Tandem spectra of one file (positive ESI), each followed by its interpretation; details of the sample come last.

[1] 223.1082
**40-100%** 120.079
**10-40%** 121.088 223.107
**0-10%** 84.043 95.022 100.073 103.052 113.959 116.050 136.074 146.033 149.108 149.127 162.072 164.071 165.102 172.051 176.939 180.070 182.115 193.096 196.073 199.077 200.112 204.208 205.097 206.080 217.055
Tentative composition C11H15N2O3+. A better scan would help confirm this. RT = 1.1 min

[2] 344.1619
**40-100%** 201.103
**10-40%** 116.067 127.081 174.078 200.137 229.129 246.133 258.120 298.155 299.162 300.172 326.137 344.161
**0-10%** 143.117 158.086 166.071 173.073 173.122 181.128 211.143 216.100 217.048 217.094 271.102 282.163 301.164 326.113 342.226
Tentative composition C18H22N3O4+. A better scan would help confirm this. RT = 1.0 min.
Assigned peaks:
344.161: C18H22N3O4+ (precursor)
299.162: C17H21N3O2+•
298.155: C17H20N3O2+ (CH2O2 lost)
217.048: C12H9O4+
216.100: C13H14NO2+
201.103: C12H13N2O+
174.078: C10H10N2O+•
143.117: C7H15N2O+

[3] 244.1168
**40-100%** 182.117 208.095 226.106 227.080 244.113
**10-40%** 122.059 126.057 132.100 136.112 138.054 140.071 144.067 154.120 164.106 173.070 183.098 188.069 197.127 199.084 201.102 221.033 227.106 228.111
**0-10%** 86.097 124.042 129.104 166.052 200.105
Neutral losses: H2O to 226.106, 2 H2O to 208.095. Small ions: 140.071 C7H10NO2+, 136.112 C9H14N+, 86.097 C5H12N+. RT = 1.0 min

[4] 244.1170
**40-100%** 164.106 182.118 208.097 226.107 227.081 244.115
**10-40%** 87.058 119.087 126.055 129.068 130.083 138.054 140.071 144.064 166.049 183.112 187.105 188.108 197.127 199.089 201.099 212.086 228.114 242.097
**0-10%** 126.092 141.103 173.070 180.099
Neutral losses: H2O to 226.107. Small ions: 144.064 C6H10NO3+, 141.103 C7H13N2O+, 140.071 C7H10NO2+, 126.055 C6H8NO2+. RT = 1.0 min

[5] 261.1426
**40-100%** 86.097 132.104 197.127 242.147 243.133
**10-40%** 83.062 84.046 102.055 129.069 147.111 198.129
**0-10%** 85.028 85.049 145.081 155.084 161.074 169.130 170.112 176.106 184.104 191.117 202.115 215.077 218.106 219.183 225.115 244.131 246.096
Ion C11H21N2O5+, likely [M+H]+ of C11H20N2O5; structure open. Class: Carboxylic acids and derivatives. A better scan would help confirm this. RT = 1.0 min.
Ranked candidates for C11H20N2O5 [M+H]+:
0.26 gamma-Glutamylleucine, CC(C)CC(NC(=O)CCC(N)C(=O)O)C(=O)O
0.06 Glu-Leu, CC(C)CC(NC(=O)C(N)CCC(=O)O)C(=O)O
0.03 gamma-Glu-Ile, CCC(C)C(NC(=O)CCC(N)C(=O)O)C(=O)O
0.65 none of these
Assigned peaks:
243.133: C11H19N2O4+ (H2O lost)
197.127: C10H17N2O2+ (CH2O2 + H2O lost)
129.069: C10H9+
102.055: C4H8NO2+
85.028: C4H5O2+

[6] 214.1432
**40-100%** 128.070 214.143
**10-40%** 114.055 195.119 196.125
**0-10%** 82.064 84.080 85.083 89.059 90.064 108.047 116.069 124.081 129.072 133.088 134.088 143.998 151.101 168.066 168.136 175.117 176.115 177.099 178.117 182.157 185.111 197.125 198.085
Ion C11H20NO3+, likely [M+H]+ of C11H19NO3; structure open. RT = 1.0 min.
Assigned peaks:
214.143: C11H20NO3+ (precursor)
128.070: C6H10NO2+ (C5H10O lost)
116.069: C5H10NO2+ (C6H10O lost)
114.055: C5H8NO2+

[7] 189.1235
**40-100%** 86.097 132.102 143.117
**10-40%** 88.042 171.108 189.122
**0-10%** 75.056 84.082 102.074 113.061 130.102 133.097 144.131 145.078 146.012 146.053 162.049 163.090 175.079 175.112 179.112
Ion C8H17N2O3+, likely [M+H]+ of C8H16N2O3; structure open. Class: Carboxylic acids and derivatives. A better scan would help confirm this. RT = 1.0 min.
Ranked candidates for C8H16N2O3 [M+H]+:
0.14 Gly-Ile, CCC(C)C(NC(=O)CN)C(=O)O
0.11 Gly-Leu, CC(C)CC(NC(=O)CN)C(=O)O
0.75 none of these
Assigned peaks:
189.122: C8H17N2O3+ (precursor)
143.117: C7H15N2O+ (CH2O2 lost)
133.097: C5H13N2O2+ (C3H4O lost)
132.102: C6H14NO2+ (C2H3NO lost)
86.097: C5H12N+
75.056: C2H7N2O+

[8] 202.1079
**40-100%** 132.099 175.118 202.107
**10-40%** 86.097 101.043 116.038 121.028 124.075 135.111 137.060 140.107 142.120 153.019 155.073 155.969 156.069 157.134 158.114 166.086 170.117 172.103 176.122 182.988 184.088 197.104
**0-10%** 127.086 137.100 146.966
Tentative composition C9H16NO4+. A better scan would help confirm this. Some main peaks are unassigned, so the spectrum may be mixed. RT = 1.0 min

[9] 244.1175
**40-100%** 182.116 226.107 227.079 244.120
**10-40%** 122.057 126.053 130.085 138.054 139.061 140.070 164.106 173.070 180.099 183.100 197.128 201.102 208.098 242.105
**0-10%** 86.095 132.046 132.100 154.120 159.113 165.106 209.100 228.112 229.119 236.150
Neutral losses: H2O to 226.107. Small ions: 140.070 C7H10NO2+, 86.095 C5H12N+. RT = 0.9 min

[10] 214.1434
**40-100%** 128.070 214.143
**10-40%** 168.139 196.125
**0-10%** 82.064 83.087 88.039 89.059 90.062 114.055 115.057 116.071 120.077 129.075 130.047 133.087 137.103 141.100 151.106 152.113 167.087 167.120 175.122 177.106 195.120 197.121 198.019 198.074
Ion C11H20NO3+, likely [M+H]+ of C11H19NO3; structure open. RT = 1.0 min.
Assigned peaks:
214.143: C11H20NO3+ (precursor)
128.070: C6H10NO2+ (C5H10O lost)
116.071: C5H10NO2+ (C6H10O lost)
114.055: C5H8NO2+

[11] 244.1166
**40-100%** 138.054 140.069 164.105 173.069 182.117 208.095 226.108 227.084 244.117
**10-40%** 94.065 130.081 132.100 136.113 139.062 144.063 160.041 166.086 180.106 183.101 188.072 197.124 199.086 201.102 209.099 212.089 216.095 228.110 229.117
Neutral losses: CH4O to 212.089, 2 H2O to 208.095. Small ions: 94.065 C6H8N+. RT = 1.0 min

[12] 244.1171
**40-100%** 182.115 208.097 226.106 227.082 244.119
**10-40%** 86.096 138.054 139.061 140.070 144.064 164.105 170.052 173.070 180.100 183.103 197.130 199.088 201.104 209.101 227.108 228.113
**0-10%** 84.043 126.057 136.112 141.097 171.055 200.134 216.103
Neutral losses: H2O to 226.106, 2 H2O to 208.097, CH2O2 + H2O to 180.100. Small ions: 136.112 C9H14N+, 86.096 C5H12N+. Often a marker: 86.096 (leucine or isoleucine immonium); isomers are possible. RT = 1.0 min

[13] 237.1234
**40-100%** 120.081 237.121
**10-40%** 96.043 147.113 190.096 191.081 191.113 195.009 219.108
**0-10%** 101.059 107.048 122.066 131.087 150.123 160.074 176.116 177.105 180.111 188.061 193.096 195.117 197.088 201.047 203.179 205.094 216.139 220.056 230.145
Candidate ion formulas, none certain: C12H17N2O3+ (score 0.38, explains 34%). Neutral losses: C2H6O to 191.081. Small ions: 120.081 C8H10N+. Often a marker: 120.081 (phenylalanine immonium); isomers are possible. RT = 1.0 min

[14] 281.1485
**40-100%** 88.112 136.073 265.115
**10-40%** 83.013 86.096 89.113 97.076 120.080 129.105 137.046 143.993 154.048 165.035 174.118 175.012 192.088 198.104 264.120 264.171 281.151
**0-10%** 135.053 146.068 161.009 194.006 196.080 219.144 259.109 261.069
Ion C14H21N2O4+, likely [M+H]+ of C14H20N2O4; structure open. A better scan would help confirm this. RT = 1.1 min.
Assigned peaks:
281.151: C14H21N2O4+ (precursor)
192.088: C10H12N2O2+•
137.046: C7H7NO2+•
120.080: C8H10N+
97.076: C5H9N2+
88.112: C5H14N+
86.096: C5H12N+
83.013: C4H3O2+

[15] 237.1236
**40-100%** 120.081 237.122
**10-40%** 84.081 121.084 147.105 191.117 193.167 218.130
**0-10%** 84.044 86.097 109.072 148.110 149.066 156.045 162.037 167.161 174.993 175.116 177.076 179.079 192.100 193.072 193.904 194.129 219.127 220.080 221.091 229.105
Ion C12H17N2O3+, likely [M+H]+ of C12H16N2O3; structure open. Class: Carboxylic acids and derivatives. RT = 1.1 min.
Assigned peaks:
237.122: C12H17N2O3+ (precursor)
221.091: C11H13N2O3+ (CH4 lost)
191.117: C11H15N2O+ (CH2O2 lost)
120.081: C8H10N+
86.097: C5H12N+
84.081: C5H10N+
84.044: C4H6NO+

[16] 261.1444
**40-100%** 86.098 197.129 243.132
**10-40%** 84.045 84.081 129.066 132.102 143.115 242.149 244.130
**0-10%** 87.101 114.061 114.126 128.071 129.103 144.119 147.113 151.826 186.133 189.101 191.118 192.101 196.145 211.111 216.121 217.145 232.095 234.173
Ion formula C11H21N2O5+; adduct and structure open. A better scan would help confirm this. RT = 0.9 min

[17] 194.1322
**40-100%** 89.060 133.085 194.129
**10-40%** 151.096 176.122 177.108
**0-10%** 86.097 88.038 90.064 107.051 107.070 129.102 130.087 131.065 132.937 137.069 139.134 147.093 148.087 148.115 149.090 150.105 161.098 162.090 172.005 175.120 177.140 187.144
Neutral losses: H2O to 176.122. Small ions: 86.097 C5H12N+. RT = 1.0 min

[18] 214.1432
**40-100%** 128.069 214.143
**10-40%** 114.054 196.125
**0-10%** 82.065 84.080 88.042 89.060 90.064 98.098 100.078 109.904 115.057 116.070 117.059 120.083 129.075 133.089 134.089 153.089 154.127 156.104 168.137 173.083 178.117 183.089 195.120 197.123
Ion formula C11H20NO3+; adduct and structure open. A better scan would help confirm this. RT = 1.0 min.
Assigned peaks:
214.143: C11H20NO3+ (precursor)
168.137: C10H18NO+ (CH2O2 lost)
128.069: C6H10NO2+ (C5H10O lost)
116.070: C5H10NO2+ (C6H10O lost)
114.054: C5H8NO2+
82.065: C5H8N+

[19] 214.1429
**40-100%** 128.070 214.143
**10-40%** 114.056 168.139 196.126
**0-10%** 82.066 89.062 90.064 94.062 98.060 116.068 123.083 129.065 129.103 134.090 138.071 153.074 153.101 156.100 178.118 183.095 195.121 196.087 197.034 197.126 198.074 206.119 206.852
Ion formula C11H20NO3+; adduct and structure open. A better scan would help confirm this. RT = 1.0 min.
Assigned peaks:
214.143: C11H20NO3+ (precursor)
168.139: C10H18NO+ (CH2O2 lost)
128.070: C6H10NO2+ (C5H10O lost)
82.066: C5H8N+

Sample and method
Source: Homo sapiens
Acquired on: maXis
Study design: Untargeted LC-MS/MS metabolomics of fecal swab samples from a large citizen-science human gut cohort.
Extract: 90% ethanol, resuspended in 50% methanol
Clinical group: unhealthy (not otherwise specified)
Material: feces
Dataset: AmericanGut3K dataset
